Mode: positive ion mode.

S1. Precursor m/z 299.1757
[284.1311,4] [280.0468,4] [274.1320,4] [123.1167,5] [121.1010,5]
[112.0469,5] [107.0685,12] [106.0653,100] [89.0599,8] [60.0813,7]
Tentative composition C18H23N2O2+. Confidence 0.78. Retention 4.5 min.

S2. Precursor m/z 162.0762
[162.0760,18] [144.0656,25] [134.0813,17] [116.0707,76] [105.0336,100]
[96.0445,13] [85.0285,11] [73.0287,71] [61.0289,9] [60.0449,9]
Ion formula C6H12NO4+; adduct and structure open. Confidence 1.00. Retention 5.4 min.

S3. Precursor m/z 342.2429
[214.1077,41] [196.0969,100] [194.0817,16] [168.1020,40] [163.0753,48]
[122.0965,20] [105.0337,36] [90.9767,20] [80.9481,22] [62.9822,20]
By mass alone: 122.0965 C8H12N+. Retention 5.6 min.

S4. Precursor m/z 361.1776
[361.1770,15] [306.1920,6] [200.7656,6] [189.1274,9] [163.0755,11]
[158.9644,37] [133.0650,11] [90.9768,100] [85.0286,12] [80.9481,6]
By mass alone: 85.0286 C4H5O2+. Retention 6.0 min.

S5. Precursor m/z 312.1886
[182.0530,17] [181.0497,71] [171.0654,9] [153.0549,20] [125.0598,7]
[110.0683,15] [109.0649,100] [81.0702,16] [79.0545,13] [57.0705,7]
Likely formula C17H26O5 ([M+H]+, ion C17H27O5+). The selected precursor is its M+1 isotope peak. Confidence 0.77. Retention 6.4 min.

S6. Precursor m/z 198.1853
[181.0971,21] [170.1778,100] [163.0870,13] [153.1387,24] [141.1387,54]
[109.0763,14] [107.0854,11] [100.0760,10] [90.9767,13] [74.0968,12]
Fragment formulas: 107.0854 C8H11+, 100.0760 C5H10NO+, 74.0968 C4H12N+. Likely formula C12H23NO ([M+H]+, ion C12H24NO+). Much of the strong signal is not assigned to this ion. Retention 6.8 min.

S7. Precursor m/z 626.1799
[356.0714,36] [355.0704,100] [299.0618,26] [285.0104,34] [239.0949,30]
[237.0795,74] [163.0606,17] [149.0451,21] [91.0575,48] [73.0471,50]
Likely siloxane background ion. Confidence 0.95. Retention 6.9 min.

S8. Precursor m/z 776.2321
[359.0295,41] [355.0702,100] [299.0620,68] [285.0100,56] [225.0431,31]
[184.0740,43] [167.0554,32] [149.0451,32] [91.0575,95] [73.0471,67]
By mass alone: 149.0451 C5H9O5+. Retention 7.0 min.

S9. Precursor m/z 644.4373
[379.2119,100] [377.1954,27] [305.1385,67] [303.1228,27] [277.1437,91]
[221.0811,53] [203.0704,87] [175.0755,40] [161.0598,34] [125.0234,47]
By mass alone: 125.0234 C6H5O3+. Retention 7.1 min.

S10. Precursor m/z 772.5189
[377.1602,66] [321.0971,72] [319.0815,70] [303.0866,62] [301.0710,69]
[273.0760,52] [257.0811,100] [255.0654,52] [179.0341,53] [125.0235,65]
By mass alone: 125.0235 C6H5O3+. Retention 7.3 min.

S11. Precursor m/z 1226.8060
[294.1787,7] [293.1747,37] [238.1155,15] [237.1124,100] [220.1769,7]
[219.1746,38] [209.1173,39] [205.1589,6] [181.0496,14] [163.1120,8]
By mass alone: 163.1120 C11H15O+. Retention 7.8 min.

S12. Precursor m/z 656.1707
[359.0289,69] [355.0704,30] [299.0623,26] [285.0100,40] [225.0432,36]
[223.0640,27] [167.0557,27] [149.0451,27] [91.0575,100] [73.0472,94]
Likely siloxane background ion. Confidence 0.95. Retention 7.8 min.

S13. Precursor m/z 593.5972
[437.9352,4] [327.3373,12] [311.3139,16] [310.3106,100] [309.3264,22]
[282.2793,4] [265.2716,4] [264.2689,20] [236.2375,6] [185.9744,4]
Likely CCCCCCCCCCCCCCCCCC(=O)NCCNC(=O)CCCCCCCCCCCCCCCCC or a close isomer (C38H76N2O2, [M+H]+). Confidence 0.73. Retention 7.8 min.
Possible structures for C38H76N2O2 [M+H]+ (probability): CCCCCCCCCCCCCCCCCC(=O)NCCNC(=O)CCCCCCCCCCCCCCCCC, p=73% | not listed, p=27%

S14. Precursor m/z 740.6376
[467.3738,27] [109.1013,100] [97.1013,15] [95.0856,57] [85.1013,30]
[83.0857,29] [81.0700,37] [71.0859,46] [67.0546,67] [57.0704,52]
Peaks explained: 109.1013 C8H13+, 67.0546 C5H7+. Likely formula C44H82O7 ([M+NH4]+, ion C44H86NO7+). Confidence 0.72. Retention 7.9 min.

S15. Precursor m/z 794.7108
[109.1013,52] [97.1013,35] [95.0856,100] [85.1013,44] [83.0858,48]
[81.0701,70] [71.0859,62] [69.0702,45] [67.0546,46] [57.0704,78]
By mass alone: 95.0856 C7H11+, 81.0701 C6H9+, 57.0704 C4H9+. Retention 7.9 min.

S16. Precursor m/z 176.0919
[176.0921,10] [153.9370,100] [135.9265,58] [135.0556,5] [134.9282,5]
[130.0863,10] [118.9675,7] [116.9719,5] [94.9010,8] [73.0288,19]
Ion formula C7H14NO4+; adduct and structure open. This scan alone may not settle the call. Much of the strong signal is not assigned to this ion. Retention 8.2 min.

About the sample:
Organism or sample type: Homo sapiens
Mass spectrometer: Q Exactive
Study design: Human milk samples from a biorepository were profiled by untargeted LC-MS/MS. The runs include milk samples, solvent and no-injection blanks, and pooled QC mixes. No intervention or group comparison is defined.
Sample metadata: material: human milk
